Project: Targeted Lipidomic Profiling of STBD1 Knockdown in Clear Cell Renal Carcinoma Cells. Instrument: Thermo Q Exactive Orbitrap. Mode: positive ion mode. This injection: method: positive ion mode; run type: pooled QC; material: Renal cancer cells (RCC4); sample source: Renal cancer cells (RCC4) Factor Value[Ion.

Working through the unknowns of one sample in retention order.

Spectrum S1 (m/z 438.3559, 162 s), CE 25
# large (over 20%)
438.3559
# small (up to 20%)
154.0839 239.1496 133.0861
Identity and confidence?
Tentatively CCCCCCCCCCCCCCCCCC(=O)OCCN(CCO)CCO or a related isomer (C24H49NO4, [M+Na]+). Class: Fatty Acyls. Another ion of the same compound would help confirm this.
Fragment ions: 438.3559 C24H49NNaO4+ precursor; 154.0839 C6H13NNaO2+

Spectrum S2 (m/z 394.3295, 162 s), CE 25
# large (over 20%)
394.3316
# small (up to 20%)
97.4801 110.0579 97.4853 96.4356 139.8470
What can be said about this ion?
Ion formula C22H45NNaO3+; adduct and structure open. Another ion of the same compound would help confirm this.

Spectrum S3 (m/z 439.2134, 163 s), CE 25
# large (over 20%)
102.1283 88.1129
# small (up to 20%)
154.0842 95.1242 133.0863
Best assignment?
Fragments with one fitting formula: 133.0863 C6H13O3+, 102.1283 C6H16N+, 88.1129 C5H14N+. The spectrum may be mixed.

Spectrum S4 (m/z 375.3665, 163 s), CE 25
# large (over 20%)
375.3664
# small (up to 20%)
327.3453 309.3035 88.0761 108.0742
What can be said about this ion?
Ion formula probably C22H48NO3+. The selected precursor is its M+1 isotope peak.

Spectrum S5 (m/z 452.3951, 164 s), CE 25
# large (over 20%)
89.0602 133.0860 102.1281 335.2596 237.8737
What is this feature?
Ion formula probably C24H54NO6+. A better scan would help confirm this.

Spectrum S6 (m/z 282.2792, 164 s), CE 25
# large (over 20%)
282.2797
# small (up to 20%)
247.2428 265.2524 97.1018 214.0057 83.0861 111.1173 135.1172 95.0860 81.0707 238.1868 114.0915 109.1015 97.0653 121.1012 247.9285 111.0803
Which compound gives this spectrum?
Ion formula C18H36NO+; adduct and structure open. Class: Fatty Acyls.
Fragment ions: 282.2797 C18H36NO+ precursor; 247.2428 C18H31+; 135.1172 C10H15+; 121.1012 C9H13+; 114.0915 C6H12NO+; 111.1173 C8H15+; 111.0803 C7H11O+; 109.1015 C8H13+; 97.1018 C7H13+; 97.0653 C6H9O+; 95.0860 C7H11+; 83.0861 C6H11+; 81.0707 C6H9+

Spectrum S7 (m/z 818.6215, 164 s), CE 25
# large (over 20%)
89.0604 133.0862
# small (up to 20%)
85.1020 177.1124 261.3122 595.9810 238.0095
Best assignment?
Likely formula C41H84O14 ([M+NH4]+, ion C41H88NO14+).
Ranked candidates for C41H84O14 [M+NH4]+: CCCCCCCCCCCCCCCOCCOCCOCCOCCOCCOCCOCCOCCOCCOCCOCCOCCOCCO, p=50%; none of these, p=50%
Fragment ions: 177.1124 C8H17O4+; 133.0862 C6H13O3+; 89.0604 C4H9O2+; 85.1020 C6H13+

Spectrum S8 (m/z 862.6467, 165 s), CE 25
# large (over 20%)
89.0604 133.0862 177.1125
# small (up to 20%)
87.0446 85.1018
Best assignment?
Likely formula C43H88O15 ([M+NH4]+, ion C43H92NO15+). Class: Organooxygen compounds. A better scan would help confirm this.
Ranked candidates for C43H88O15 [M+NH4]+: CCCCCCCCCCCCCCCOCCOCCOCCOCCOCCOCCOCCOCCOCCOCCOCCOCCOCCOCCO, p=15%; CCCCCCCCCCCCCOCC(C)OCC(C)OCCOCCOCCOCCOCCOCCOCCOCCOCCOCCOCCOCCO (in silico), p=4%; none of these, p=81%
Fragment ions: 177.1125 C8H17O4+; 133.0862 C6H13O3+; 89.0604 C4H9O2+; 87.0446 C4H7O2+; 85.1018 C6H13+

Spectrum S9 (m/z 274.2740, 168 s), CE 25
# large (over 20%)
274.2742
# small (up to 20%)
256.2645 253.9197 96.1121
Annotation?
Ion formula probably C16H36NO2+.

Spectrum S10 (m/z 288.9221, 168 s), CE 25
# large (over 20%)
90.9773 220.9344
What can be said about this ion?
Likely inorganic or metal-containing ion.

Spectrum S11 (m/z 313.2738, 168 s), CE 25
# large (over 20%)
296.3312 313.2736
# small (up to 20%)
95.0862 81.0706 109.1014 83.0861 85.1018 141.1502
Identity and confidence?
Ion formula probably C19H37O3+. The spectrum may be mixed.

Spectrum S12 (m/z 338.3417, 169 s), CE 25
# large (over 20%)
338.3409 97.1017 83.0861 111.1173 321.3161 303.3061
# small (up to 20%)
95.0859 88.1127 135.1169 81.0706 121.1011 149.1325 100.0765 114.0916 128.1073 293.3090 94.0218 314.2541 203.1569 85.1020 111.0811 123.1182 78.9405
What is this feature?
Precursor loses NH3 to 321.3161, H2O + NH3 to 303.3061. Candidate ion formulas, none certain: C22H44NO+, score 0.91. The first would be C22H43NO as [M+H]+. If C22H44NO+: fragment formulas: 321.3161 C22H41O+, 303.3061 C22H39+, 149.1325 C11H17+, 135.1169 C10H15+, 128.1073 C7H14NO+, 123.1182 C9H15+, 121.1011 C9H13+, 114.0916 C6H12NO+, 111.1173 C8H15+, 111.0811 C7H11O+, 100.0765 C5H10NO+, 97.1017 C7H13+, 95.0859 C7H11+, 88.1127 C5H14N+, 85.1020 C6H13+, 83.0861 C6H11+, 81.0706 C6H9+.

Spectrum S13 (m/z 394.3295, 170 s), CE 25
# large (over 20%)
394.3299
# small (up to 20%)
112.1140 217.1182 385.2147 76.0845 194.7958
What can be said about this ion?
Ion formula C22H45NNaO3+; adduct and structure open. Another ion of the same compound would help confirm this.

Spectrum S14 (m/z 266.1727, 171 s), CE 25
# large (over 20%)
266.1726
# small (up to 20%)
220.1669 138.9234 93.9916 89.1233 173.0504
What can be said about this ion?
Ion formula C13H25NNaO3+; adduct and structure open. Another ion of the same compound would help confirm this.

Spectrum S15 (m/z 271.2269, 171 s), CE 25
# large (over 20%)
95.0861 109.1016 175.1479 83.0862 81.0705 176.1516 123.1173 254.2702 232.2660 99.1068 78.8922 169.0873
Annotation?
Ion formula probably C16H31O3+.
Fragment ions: 123.1173 C9H15+; 109.1016 C8H13+; 95.0861 C7H11+; 83.0862 C6H11+; 81.0705 C6H9+

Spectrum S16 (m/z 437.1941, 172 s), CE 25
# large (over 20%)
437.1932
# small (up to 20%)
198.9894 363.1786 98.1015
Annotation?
Ion formula probably C24H30NaO6+. Another ion of the same compound would help confirm this.
